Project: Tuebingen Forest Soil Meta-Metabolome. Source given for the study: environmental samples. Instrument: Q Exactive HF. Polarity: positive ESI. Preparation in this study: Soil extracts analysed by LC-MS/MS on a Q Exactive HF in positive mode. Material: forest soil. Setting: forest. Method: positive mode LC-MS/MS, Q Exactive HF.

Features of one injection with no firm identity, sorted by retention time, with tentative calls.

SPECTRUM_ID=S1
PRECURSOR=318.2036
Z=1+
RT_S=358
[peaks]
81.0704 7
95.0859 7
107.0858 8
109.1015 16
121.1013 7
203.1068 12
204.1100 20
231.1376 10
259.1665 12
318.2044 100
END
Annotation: Tentative composition C17H29NNaO3+. Another ion of the same compound would help confirm this.
Annotated peaks: 81.0704 C6H9+; 95.0859 C7H11+; 107.0858 C8H11+; 109.1015 C8H13+; 231.1376 C15H19O2+; 259.1665 C15H24NaO2+; 318.2044 precursor

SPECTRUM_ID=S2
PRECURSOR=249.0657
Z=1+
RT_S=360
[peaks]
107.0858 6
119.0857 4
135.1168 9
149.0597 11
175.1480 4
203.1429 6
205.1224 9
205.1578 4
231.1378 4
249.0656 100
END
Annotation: Small ions: 119.0857 C9H11+. No confident formula. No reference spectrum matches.

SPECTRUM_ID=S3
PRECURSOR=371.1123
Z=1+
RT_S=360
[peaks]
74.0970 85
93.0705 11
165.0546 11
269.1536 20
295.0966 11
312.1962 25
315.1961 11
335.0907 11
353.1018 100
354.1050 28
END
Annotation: Likely formula C20H18O7 ([M+H]+, ion C20H19O7+).

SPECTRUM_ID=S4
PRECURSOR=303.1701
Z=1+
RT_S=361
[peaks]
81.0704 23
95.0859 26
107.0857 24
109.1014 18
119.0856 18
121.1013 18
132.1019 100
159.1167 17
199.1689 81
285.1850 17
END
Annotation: Small ions: 132.1019 C6H14NO2+, 119.0856 C9H11+, 109.1014 C8H13+, 107.0857 C8H11+, 95.0859 C7H11+, 81.0704 C6H9+. No confident formula. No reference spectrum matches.

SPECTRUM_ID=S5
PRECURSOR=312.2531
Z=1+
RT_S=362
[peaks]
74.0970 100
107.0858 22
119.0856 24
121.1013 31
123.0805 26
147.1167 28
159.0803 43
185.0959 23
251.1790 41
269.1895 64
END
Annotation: Tentative composition C18H34NO3+.
Annotated peaks: 74.0970 C4H12N+; 107.0858 C8H11+; 119.0856 C9H11+; 123.0805 C8H11O+; 159.0803 C11H11O+

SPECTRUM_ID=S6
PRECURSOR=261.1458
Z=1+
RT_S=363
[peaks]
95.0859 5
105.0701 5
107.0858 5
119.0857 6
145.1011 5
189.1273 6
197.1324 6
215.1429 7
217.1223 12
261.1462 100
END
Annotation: Small ions: 119.0857 C9H11+, 107.0858 C8H11+, 105.0701 C8H9+, 95.0859 C7H11+. No confident formula. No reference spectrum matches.

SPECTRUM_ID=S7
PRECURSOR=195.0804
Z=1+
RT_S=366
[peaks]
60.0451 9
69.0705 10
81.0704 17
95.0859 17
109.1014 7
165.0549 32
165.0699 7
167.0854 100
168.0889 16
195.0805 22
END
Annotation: Tentative composition C14H11O+.
Annotated peaks: 165.0699 C13H9+; 167.0854 C13H11+; 195.0805 precursor
Ranked candidates: benzoin, O=C(c1ccccc1)C(O)c1ccccc1 as [M+H-H2O]+ 0.11; 9,10-epoxy-9,10-dihydrophenanthrene, c1ccc2c(c1)-c1ccccc1C1OC21 as [M+H]+ 0.04; none of these 0.85

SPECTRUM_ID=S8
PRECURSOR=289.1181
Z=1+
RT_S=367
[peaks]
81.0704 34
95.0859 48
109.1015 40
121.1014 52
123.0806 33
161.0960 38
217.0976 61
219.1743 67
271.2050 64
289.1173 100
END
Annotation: Tentative composition C15H17N2O4+. This spectrum alone may not be enough to confirm it.
Annotated peaks: 81.0704 C6H9+; 95.0859 C7H11+; 109.1015 C8H13+; 123.0806 C8H11O+; 161.0960 C11H13O+; 217.0976 C12H13N2O2+; 289.1173 precursor
